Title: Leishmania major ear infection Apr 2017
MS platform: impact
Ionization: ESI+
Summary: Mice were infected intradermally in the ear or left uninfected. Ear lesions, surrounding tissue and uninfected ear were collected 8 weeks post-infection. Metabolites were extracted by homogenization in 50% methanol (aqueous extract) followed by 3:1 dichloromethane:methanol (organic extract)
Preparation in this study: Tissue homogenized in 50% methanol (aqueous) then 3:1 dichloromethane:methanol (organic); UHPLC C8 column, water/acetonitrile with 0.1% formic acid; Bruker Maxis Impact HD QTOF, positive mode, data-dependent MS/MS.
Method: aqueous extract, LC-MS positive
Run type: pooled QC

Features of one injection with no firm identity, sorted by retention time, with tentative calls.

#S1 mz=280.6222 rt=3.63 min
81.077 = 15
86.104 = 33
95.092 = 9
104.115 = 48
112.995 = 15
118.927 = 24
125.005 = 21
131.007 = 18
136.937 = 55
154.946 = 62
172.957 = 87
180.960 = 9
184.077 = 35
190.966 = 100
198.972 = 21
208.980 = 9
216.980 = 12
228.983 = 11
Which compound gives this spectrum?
Likely inorganic or metal-containing ion.

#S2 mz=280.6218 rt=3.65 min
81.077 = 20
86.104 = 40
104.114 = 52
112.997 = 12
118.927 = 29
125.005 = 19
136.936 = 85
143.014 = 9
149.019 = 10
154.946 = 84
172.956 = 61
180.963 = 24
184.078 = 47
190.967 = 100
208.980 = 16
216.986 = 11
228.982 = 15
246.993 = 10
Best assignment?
Likely inorganic or metal-containing ion.

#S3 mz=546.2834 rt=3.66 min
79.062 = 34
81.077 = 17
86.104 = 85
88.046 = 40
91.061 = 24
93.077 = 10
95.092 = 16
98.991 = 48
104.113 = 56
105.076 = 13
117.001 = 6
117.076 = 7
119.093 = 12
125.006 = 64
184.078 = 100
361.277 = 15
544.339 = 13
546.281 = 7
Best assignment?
Ion formula probably C26H45NO9P+. This scan alone may not settle the call. Some main peaks are unassigned, so the spectrum may be mixed.

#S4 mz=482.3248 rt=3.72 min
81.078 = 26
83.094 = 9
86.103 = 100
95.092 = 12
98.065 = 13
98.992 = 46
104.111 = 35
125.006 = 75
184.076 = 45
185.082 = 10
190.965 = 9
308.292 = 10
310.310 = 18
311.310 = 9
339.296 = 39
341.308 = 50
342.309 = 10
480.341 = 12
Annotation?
Mass differences fit C2H8NO4P to 341.308. Ion formula probably C23H49NO7P+. This ion alone may not settle the call. Some main peaks are unassigned, so the spectrum may be mixed.

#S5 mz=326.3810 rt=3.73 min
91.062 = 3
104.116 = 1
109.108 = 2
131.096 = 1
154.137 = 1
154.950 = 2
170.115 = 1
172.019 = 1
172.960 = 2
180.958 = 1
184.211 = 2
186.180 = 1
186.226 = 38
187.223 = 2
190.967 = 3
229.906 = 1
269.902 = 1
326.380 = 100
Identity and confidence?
Ion formula C22H48N+; adduct and structure open. This scan alone may not settle the call.

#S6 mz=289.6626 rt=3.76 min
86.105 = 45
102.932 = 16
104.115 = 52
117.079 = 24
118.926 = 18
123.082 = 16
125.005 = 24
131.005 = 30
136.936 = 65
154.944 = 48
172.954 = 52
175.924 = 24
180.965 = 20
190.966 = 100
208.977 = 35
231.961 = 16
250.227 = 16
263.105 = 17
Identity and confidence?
No annotation.

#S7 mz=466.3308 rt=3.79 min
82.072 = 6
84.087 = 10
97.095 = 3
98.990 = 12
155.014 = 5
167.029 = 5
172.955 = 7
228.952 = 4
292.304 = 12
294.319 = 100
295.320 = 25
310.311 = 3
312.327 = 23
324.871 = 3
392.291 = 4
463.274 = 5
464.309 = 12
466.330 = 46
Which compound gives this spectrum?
Peaks explained: 312.327 C20H42NO+, 294.319 C20H40N+, 292.304 C20H38N+. A weak lead: LPE O-18:1, C23H48NO6P, [M+H]+.

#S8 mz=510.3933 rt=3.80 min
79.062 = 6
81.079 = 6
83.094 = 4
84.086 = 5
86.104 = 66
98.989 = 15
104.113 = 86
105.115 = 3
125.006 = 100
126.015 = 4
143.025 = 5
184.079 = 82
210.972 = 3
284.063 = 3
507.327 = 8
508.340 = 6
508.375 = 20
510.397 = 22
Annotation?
Ion formula C26H57NO6P+; adduct and structure open. Some main peaks are unassigned, so the spectrum may be mixed.

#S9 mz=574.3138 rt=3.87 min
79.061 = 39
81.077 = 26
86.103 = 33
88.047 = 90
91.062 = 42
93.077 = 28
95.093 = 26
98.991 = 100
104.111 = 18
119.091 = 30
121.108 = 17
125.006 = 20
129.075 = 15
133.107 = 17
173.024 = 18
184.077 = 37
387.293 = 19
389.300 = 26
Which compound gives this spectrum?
Fragment formulas: 387.293 C25H39O3+, 184.077 C12H10NO+. Ion formula probably C28H49NO9P+. Some main peaks are unassigned, so the spectrum may be mixed.

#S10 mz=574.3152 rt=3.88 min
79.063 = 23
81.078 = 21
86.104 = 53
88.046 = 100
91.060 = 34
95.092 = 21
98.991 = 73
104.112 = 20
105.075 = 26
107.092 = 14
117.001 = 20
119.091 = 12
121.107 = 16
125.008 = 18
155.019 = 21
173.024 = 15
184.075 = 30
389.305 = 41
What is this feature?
Unassigned.

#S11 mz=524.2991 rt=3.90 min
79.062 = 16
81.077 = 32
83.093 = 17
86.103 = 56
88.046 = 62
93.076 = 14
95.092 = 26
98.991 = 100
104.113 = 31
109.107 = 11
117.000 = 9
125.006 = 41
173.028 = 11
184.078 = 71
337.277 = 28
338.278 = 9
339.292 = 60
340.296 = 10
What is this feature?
Fragment formulas: 339.292 C21H39O3+, 337.277 C21H37O3+, 184.078 C12H10NO+. Ion formula C24H47NO9P+; adduct and structure open. Some main peaks are unassigned, so the spectrum may be mixed.

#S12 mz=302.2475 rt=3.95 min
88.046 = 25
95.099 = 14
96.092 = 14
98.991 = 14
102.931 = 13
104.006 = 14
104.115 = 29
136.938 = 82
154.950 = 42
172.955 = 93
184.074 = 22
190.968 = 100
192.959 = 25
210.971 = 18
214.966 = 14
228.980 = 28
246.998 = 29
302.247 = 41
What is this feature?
Ion formula probably C20H32NO+. This scan alone may not settle the call. Some main peaks are unassigned, so the spectrum may be mixed.

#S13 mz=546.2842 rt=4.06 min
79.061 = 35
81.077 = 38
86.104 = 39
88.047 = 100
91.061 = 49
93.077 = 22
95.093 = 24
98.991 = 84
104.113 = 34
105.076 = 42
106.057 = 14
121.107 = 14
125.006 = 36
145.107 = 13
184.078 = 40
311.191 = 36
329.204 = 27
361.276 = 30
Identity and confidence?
Ion formula probably C24H46NNaO9P+. This ion alone may not settle the call. Some main peaks are unassigned, so the spectrum may be mixed.

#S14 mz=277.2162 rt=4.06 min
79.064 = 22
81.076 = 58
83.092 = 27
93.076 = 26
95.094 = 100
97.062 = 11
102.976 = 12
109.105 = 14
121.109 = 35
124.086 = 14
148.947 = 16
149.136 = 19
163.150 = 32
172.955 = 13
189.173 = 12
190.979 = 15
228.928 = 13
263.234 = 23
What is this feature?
Unknown.

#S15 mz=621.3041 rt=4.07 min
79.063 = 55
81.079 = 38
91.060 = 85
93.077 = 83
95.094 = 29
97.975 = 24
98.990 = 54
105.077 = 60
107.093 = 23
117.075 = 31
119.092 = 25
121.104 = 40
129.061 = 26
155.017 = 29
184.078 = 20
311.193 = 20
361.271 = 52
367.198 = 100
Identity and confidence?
Ion formula probably C29H50O12P+. This scan alone may not settle the call.

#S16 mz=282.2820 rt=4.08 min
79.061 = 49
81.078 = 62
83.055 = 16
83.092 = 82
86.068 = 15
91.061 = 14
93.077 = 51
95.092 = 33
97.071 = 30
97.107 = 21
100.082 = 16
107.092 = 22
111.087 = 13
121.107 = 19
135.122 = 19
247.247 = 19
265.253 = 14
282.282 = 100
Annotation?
Mass differences fit H2O + NH3 to 247.247.

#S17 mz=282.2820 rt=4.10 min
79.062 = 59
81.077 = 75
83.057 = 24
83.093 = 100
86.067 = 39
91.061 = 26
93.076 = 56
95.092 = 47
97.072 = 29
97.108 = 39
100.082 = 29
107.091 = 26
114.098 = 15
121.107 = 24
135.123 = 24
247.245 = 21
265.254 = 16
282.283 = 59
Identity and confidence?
Mass differences fit H2O + NH3 to 247.245.

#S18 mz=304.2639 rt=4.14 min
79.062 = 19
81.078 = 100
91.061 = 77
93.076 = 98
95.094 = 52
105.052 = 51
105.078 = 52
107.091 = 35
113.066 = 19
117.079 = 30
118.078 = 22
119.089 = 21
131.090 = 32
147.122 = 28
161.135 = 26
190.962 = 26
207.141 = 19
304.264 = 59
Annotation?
Ion formula probably C20H34NO+. This scan alone may not settle the call. Some main peaks are unassigned, so the spectrum may be mixed.

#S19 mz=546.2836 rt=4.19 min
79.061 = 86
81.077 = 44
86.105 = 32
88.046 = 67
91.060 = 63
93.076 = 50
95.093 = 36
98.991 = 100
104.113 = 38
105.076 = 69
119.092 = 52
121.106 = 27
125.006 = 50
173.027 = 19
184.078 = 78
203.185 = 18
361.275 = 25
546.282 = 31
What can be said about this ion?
Ion formula probably C24H46NNaO9P+. This ion alone may not settle the call.

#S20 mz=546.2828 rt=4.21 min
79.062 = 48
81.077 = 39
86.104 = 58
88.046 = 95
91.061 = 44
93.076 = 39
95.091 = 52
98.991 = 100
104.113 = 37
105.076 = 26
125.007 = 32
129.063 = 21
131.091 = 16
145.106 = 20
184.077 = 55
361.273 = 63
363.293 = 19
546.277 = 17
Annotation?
Ion formula probably C24H46NNaO9P+. This ion alone may not settle the call. Some main peaks are unassigned, so the spectrum may be mixed.

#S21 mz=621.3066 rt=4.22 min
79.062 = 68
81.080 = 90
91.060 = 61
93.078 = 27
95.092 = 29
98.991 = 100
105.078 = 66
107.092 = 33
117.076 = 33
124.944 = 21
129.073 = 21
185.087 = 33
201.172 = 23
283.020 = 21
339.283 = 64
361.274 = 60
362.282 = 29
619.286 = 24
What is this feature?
Ion formula probably C29H50O12P+. This scan alone may not settle the call. Some main peaks are unassigned, so the spectrum may be mixed.

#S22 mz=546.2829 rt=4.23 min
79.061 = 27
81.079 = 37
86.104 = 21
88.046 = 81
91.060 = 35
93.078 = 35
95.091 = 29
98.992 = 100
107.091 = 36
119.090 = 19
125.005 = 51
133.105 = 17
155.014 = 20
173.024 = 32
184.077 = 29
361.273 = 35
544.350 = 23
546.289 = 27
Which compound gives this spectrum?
Fragment formulas: 361.273 C23H37O3+, 184.077 C12H10NO+. Ion formula probably C26H45NO9P+. Some main peaks are unassigned, so the spectrum may be mixed.

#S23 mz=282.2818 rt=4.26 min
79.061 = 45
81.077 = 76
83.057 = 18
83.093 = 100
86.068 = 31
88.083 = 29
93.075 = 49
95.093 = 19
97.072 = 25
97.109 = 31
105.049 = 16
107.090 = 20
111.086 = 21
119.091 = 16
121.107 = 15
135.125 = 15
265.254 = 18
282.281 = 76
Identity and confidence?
Unknown.

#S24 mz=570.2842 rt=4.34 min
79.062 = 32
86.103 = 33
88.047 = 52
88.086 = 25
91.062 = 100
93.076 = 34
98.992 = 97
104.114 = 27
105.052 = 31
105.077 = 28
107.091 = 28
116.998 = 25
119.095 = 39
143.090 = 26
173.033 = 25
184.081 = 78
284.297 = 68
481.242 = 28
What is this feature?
Ion formula probably C28H45NO9P+.

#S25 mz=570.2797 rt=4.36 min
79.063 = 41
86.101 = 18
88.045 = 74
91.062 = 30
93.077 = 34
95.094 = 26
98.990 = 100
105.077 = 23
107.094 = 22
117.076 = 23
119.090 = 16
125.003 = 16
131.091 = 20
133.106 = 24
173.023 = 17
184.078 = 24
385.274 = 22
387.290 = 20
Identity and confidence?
Fragment formulas: 387.290 C25H39O3+, 184.078 C12H10NO+. Ion formula probably C28H45NO9P+.
